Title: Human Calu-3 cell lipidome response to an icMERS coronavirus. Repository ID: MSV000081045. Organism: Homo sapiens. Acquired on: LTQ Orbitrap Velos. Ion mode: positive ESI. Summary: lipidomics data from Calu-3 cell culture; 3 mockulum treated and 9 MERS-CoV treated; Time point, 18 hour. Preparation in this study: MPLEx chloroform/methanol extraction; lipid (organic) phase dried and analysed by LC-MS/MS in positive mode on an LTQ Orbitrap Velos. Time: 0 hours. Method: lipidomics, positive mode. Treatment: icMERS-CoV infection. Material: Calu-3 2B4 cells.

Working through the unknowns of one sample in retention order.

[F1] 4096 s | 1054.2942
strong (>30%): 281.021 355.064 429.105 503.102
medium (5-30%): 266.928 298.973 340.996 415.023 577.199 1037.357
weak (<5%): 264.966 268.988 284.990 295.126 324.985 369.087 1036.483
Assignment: Reads as siloxane background ion. A better scan would help confirm this. Confidence 0.93.

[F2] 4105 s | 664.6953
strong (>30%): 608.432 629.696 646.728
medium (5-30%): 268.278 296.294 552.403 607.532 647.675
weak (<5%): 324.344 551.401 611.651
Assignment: Best ion formula, uncertain: C44H90NO2+. Some main peaks are unassigned, so the spectrum may be mixed.

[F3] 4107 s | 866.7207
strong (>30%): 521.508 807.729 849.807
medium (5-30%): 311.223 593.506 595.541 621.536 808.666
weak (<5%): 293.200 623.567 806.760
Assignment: Best ion formula, uncertain: C55H96NO6+.
Peak assignments: 521.508 C38H65+

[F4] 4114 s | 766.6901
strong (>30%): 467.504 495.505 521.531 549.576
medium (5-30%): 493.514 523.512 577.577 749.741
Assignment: Best ion formula, uncertain: C47H92NO6+.

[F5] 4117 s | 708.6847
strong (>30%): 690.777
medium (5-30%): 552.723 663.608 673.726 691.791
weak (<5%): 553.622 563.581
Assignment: Best ion formula, uncertain: C45H90NO4+. A better scan would help confirm this. Some main peaks are unassigned, so the spectrum may be mixed.

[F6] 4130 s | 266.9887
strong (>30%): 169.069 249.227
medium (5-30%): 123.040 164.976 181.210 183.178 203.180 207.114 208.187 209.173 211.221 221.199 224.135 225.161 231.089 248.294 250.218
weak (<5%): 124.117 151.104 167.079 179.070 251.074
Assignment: Reads as inorganic or metal-containing ion. A better scan would help confirm this. Confidence 0.78.

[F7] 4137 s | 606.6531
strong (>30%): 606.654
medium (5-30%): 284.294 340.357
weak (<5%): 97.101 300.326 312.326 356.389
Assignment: Best ion formula, uncertain: C41H84NO+. Confidence 0.67.
Peak assignments: 284.294 C18H38NO+; 300.326 C19H42NO+; 312.326 C20H42NO+; 340.357 C22H46NO+; 356.389 C23H50NO+; 606.654 C41H84NO+ (precursor)
Possible structures for C41H83NO [M+H]+ (probability): 0.07 CCCCCCCCCCCCCCCCCCCCCC(=O)NCCCCCCCCCCCCCCCCCCC (in silico); 0.05 CCCCCCCCCCCCCCCCCCCCCCCNC(=O)CCCCCCCCCCCCCCCCC (in silico); 0.88 something else

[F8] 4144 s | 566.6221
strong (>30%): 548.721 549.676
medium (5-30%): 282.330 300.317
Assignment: Ion formula C38H80NO+; adduct and structure open. A better scan would help confirm this.

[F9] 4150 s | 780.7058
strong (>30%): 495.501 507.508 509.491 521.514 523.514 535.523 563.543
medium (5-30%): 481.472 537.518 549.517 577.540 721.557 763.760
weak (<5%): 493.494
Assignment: Best ion formula, uncertain: C48H94NO6+. A better scan would help confirm this.

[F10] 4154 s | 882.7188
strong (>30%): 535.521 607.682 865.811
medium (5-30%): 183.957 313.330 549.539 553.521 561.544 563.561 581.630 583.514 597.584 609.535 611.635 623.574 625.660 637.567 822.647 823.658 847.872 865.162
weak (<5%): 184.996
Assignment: Best ion formula, uncertain: C50H100NNaO7P+. The selected precursor is its M+2 isotope peak.

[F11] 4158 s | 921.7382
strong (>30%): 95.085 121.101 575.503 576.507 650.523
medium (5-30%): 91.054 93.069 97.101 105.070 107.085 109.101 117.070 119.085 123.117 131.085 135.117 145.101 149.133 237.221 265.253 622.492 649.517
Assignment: Small ions: 149.133 C11H17+, 145.101 C11H13+, 135.117 C10H15+, 131.085 C10H11+, 123.117 C9H15+, 121.101 C9H13+, 119.085 C9H11+, 117.070 C9H9+, 109.101 C8H13+, 107.085 C8H11+, 105.070 C8H9+, 97.101 C7H13+, 95.085 C7H11+, 93.069 C7H9+, 91.054 C7H7+. Commonly read as 91.054 (benzyl or tropylium), though other structures fit.

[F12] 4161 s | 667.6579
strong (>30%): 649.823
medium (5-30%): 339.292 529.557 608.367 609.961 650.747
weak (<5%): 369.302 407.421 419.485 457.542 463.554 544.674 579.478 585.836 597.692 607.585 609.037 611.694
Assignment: Reads as inorganic or metal-containing ion. Confidence 0.65.

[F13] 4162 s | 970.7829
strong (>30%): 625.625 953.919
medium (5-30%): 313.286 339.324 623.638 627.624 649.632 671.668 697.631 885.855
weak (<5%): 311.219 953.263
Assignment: Best ion formula, uncertain: C63H104NO6+.
Peak assignments: 339.324 C22H43O2+; 623.638 C44H81N+•; 625.625 C44H81O+; 671.668 C46H87O2+; 697.631 C43H85O6+

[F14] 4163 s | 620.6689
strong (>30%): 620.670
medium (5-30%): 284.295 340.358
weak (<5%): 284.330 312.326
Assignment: Best ion formula, uncertain: C42H86NO+. Confidence 0.67.
Peak assignments: 284.295 C18H38NO+; 312.326 C20H42NO+; 340.358 C22H46NO+; 620.670 C42H86NO+ (precursor)
Possible structures for C42H85NO [M+H]+ (probability): 0.30 N-icosyldocosanamide, CCCCCCCCCCCCCCCCCCCCCC(=O)NCCCCCCCCCCCCCCCCCCCC; 0.12 N-docosylicosanamide, CCCCCCCCCCCCCCCCCCCCCCNC(=O)CCCCCCCCCCCCCCCCCCC; 0.06 N-tetracosyloctadecanamide, CCCCCCCCCCCCCCCCCCCCCCCCNC(=O)CCCCCCCCCCCCCCCCC; 0.52 something else

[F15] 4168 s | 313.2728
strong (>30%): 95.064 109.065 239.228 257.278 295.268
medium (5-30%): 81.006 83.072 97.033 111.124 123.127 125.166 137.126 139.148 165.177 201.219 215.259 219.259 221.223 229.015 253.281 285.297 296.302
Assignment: Ion formula C19H37O3+; adduct and structure open. A better scan would help confirm this.

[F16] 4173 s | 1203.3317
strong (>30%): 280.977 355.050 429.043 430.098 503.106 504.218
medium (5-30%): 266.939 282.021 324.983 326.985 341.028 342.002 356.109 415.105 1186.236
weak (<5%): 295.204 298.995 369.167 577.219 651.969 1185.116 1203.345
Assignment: Reads as siloxane background ion. A better scan would help confirm this. Confidence 0.93.

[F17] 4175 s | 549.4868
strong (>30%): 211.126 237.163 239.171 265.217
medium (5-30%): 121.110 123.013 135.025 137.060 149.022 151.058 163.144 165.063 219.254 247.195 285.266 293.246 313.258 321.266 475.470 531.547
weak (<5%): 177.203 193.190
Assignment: Ion formula C35H65O4+; adduct and structure open. A better scan would help confirm this.

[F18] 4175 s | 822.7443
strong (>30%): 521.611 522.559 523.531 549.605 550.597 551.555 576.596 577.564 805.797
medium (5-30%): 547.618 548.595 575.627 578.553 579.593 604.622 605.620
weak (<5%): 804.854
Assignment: Best ion formula, uncertain: C51H98NO6+. The selected precursor is its M+2 isotope peak.

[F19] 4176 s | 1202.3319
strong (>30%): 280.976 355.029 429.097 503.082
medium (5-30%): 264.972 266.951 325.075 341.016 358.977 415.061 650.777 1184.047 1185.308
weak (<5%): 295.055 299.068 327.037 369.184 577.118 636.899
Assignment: Reads as siloxane background ion. A better scan would help confirm this. Confidence 0.93.

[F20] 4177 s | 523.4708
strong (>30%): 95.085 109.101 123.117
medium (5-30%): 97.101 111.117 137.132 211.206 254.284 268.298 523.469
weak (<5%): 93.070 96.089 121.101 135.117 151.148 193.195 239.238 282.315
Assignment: Best ion formula, uncertain: C33H63O4+.
Peak assignments: 95.085 C7H11+; 97.101 C7H13+; 109.101 C8H13+; 111.117 C8H15+; 121.101 C9H13+; 123.117 C9H15+; 135.117 C10H15+; 137.132 C10H17+; 211.206 C14H27O+; 523.469 C33H63O4+ (precursor)

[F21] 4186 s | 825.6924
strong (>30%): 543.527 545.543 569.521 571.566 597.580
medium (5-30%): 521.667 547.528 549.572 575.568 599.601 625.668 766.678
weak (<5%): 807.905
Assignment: Ion C51H94NaO6+, likely [M+Na]+ of C51H94O6; structure open. Class: Glycerolipids. A better scan would help confirm this. Confidence 0.83.
Peak assignments: 571.566 C36H75O4+; 597.580 C38H77O4+; 766.678 C49H91NaO4+•

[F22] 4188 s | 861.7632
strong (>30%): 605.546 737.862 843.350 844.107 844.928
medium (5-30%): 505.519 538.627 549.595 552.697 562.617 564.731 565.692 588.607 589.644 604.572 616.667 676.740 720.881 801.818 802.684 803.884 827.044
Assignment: Best ion formula, uncertain: C53H101N2O6+. This ion alone may not settle the call.
